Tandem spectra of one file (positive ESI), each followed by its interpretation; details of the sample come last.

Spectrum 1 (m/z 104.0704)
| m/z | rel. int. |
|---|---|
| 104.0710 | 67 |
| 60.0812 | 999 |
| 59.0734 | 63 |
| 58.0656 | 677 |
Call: C4H10NO2+; most likely C4H9NO2 as [M+H]+. No structure assigned. The spectrum may be mixed. tR 751 s. Collision energy 53.
Assigned peaks: 104.0710 C4H10NO2+ precursor | 60.0812 C3H10N+ (loss of CO2) | 58.0656 C3H8N+ (loss of CH2O2)

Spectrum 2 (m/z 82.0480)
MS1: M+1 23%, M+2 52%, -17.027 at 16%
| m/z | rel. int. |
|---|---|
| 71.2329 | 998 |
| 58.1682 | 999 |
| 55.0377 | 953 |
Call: Composition C4H5N2+; not identified further. The selected precursor is its M+1 isotope peak. tR 751 s. Collision energy 53.

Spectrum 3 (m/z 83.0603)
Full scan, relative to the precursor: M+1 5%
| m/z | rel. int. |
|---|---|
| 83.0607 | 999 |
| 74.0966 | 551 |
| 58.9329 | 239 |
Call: Composition C4H7N2+; not identified further. A better scan would help confirm this. tR 754 s. Collision energy 53.

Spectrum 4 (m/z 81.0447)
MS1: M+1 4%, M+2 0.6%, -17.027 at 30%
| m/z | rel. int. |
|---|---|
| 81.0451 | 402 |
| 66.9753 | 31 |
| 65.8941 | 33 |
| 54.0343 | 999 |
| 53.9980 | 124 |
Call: C4H5N2+; most likely C4H4N2 as [M+H]+. No structure assigned. tR 754 s. Collision energy 53.
Assigned peaks: 81.0451 C4H5N2+ precursor | 54.0343 C3H4N+ (loss of HCN)
Candidates for C4H4N2 [M+H]+, with the chance of each: Pyrimidine, c1cncnc1 (0.29) | Pyridazine, c1ccnnc1 (0.07) | Pyrazine, c1cnccn1 (0.07) | other (0.57)

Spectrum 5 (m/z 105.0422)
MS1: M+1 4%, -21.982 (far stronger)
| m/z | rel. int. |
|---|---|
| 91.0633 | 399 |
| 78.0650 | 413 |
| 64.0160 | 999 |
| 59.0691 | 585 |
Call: Tentative composition C4H6N2Na+. tR 754 s. Collision energy 53.

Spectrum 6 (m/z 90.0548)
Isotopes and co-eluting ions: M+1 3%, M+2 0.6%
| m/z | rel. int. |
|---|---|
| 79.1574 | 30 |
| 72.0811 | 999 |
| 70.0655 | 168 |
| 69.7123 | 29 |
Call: Composition C3H8NO2+; not identified further. Some main peaks are unassigned, so the spectrum may be mixed. tR 754 s. Collision energy 53.

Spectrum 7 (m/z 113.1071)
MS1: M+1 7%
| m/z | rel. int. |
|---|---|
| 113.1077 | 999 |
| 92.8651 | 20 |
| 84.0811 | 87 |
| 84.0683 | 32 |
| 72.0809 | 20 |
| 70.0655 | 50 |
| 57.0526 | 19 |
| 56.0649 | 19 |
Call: C6H13N2+; most likely C6H12N2 as [M+H]+. No structure assigned. tR 754 s. Collision energy 53.
Assigned peaks: 113.1077 C6H13N2+ precursor | 84.0811 C5H10N+ (loss of CH3N) | 72.0809 C4H10N+ (loss of C2H3N) | 70.0655 C4H8N+ (loss of C2H5N)
Candidates for C6H12N2 [M+H]+, with the chance of each: 1,4-Diazabicyclo[2.2.2]octane, C1CN2CCN1CC2 (0.27) | 1-ethyl-3-methyl-2H-imidazole, CCN1C=CN(C)C1 (0.04) | other (0.69)

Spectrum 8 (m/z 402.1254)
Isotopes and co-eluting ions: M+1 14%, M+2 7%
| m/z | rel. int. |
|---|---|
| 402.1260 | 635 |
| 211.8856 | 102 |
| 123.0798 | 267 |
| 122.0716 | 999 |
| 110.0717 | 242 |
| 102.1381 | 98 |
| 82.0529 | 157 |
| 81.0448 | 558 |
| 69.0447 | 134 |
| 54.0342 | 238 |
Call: Formula: undetermined. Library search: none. tR 754 s. Collision energy 53.

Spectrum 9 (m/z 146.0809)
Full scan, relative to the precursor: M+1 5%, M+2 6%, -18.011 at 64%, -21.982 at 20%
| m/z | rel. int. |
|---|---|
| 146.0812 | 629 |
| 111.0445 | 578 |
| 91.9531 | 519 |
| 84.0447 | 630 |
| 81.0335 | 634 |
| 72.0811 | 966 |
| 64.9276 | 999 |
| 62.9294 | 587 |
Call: Tentative composition C6H12NO3+. tR 755 s. Collision energy 53.
Assigned peaks: 146.0812 C6H12NO3+ precursor | 111.0445 C6H7O2+ (loss of H2O + NH3) | 84.0447 C4H6NO+ (loss of C2H6O2) | 81.0335 C5H5O+ (loss of CH7NO2) | 72.0811 C4H10N+ (loss of C2H2O3)

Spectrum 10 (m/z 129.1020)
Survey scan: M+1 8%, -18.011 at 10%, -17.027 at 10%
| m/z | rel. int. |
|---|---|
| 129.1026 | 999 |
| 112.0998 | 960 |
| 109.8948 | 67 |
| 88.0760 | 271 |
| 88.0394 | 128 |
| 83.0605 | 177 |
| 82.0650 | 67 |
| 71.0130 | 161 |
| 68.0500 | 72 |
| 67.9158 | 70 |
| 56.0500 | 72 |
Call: C6H13N2O+; most likely C6H12N2O as [M+H]+. No structure assigned. tR 755 s. Collision energy 53.
Assigned peaks: 129.1026 C6H13N2O+ precursor | 88.0760 C4H10NO+ (loss of C2H3N) | 83.0605 C4H7N2+ (loss of C2H6O) | 82.0650 C5H8N+ (loss of CH5NO) | 68.0500 C4H6N+ (loss of C2H7NO) | 56.0500 C3H6N+ (loss of C3H7NO)
Candidates for C6H12N2O [M+H]+, with the chance of each: 1-oxido-4-aza-1-azoniabicyclo[2.2.2]octane, [O-][N+]12CCN(CC1)CC2 (0.33) | other (0.67)

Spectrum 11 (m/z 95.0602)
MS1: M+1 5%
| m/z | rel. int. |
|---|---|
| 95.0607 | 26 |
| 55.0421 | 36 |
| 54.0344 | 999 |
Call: Composition C5H7N2+; not identified further. tR 757 s. Collision energy 53.
Assigned peaks: 95.0607 C5H7N2+ precursor | 54.0344 C3H4N+ (loss of C2H3N)

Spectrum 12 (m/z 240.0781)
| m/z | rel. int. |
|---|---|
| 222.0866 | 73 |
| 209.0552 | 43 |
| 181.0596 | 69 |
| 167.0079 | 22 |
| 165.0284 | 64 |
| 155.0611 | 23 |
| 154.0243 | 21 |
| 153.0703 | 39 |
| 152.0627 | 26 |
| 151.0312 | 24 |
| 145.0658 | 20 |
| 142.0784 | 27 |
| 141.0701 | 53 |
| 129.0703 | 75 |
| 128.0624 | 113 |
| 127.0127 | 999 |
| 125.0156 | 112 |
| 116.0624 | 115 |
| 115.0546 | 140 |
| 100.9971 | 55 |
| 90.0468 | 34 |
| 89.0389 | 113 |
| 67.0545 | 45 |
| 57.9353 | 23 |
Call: Composition C12H15ClNO2+; not identified further. A better scan would help confirm this. Some main peaks are unassigned, so the spectrum may be mixed. The spectrum may be mixed. tR 758 s. Collision energy 53.

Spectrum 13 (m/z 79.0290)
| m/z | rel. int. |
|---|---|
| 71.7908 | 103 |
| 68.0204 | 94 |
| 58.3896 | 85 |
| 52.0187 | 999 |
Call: C4H3N2+; most likely C4H2N2 as [M+H]+. No structure assigned. A better scan would help confirm this. tR 758 s. Collision energy 53.
Assigned peaks: 52.0187 C3H2N+ (loss of HCN)

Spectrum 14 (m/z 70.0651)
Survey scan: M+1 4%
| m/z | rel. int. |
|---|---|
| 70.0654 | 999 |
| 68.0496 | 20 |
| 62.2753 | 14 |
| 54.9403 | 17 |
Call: Composition C4H8N+; not identified further. A better scan would help confirm this. tR 758 s. Collision energy 53.

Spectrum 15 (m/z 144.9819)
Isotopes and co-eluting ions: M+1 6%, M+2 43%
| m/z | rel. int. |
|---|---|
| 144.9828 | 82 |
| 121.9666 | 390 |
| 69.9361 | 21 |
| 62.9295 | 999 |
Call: Reads as inorganic or metal-containing ion. tR 761 s. Collision energy 53.

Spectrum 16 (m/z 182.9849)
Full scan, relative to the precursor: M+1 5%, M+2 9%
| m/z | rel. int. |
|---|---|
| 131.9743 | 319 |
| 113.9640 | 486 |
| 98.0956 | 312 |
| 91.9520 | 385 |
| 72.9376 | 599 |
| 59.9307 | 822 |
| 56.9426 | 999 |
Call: Reads as inorganic or metal-containing ion. tR 761 s. Collision energy 53.

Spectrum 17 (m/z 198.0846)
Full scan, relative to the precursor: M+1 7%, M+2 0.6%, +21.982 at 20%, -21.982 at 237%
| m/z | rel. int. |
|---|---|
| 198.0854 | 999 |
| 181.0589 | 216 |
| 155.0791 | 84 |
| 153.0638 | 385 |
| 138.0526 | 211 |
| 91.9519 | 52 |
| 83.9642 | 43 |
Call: [M+Na]+ of C6H13N3O3, probably Citrulline, NC(=O)NCCCC(N)C(=O)O. tR 761 s. Collision energy 53.
Assigned peaks: 198.0854 C6H13N3NaO3+ precursor | 181.0589 C6H10N2NaO3+ (loss of NH3) | 155.0791 C5H12N2NaO2+ (loss of HNCO) | 153.0638 C5H10N2NaO2+ (loss of CH3NO) | 138.0526 C5H9NNaO2+ (loss of CH4N2O)
Candidates for C6H13N3O3 [M+Na]+, with the chance of each: Citrulline, NC(=O)NCCCC(N)C(=O)O (0.88) | other (0.12)

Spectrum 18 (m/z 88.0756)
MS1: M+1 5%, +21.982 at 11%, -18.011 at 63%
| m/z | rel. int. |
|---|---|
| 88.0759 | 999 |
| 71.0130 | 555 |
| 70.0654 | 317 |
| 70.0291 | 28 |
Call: C4H10NO+; most likely C4H9NO as [M+H]+. No structure assigned. tR 761 s. Collision energy 53.

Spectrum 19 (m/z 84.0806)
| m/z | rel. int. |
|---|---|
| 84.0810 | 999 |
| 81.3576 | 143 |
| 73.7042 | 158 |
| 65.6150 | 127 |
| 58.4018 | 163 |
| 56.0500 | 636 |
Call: C5H10N+; most likely C5H9N as [M+H]+. No structure assigned. A better scan would help confirm this. The spectrum may be mixed. tR 761 s. Collision energy 53.
Assigned peaks: 84.0810 C5H10N+ precursor | 56.0500 C3H6N+ (loss of C2H4)
Candidates for C5H9N [M+H]+, with the chance of each: 2-Methylbutyronitrile, CCC(C)C#N (0.24) | other (0.76)

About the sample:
Sample origin: Rattus norvegicus
Acquired on: Thermo Q Exactive Orbitrap
Treatment: vehicle (saline)
Time: 3 weeks treatment
Material: serum
Health: chronic social isolation (depression model)
Sample: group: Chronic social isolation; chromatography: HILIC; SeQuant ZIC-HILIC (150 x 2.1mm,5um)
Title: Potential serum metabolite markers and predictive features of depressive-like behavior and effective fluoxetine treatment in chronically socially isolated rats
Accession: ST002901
